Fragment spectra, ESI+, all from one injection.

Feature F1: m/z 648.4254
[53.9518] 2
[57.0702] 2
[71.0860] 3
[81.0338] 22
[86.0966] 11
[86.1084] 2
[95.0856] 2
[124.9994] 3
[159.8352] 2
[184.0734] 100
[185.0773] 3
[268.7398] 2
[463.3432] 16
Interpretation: Tentative composition C33H63NO9P+. Retention time: 7.0 min.
Annotated peaks: 81.0338 C5H5O+; 86.0966 C5H12N+; 184.0734 C5H15NO4P+; 463.3432 C28H47O5+

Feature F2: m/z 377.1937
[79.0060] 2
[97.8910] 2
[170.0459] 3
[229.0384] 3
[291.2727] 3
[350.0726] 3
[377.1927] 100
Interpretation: Tentative composition C19H30NaO6+. This scan alone may not settle the call. Retention time: 5.1 min.

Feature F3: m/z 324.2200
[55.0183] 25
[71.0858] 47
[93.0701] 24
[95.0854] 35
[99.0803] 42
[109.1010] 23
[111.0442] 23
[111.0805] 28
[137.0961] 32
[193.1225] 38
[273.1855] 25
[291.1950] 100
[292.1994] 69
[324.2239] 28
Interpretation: Small ions: 111.0805 C7H11O+, 111.0442 C6H7O2+, 109.1010 C8H13+, 99.0803 C6H11O+, 95.0854 C7H11+, 93.0701 C7H9+, 71.0858 C5H11+, 55.0183 C3H3O+. No formula scored well. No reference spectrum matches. Retention time: 6.0 min.

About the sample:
Organism: Mus musculus
Instrument: Q Exactive
Preparation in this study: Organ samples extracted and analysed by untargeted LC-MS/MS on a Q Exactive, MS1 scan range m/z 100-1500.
Material: trachea
Sex: female
Data set: ABX 3D Mouse Plates 22-28
Tags: 3DMouse
Accession: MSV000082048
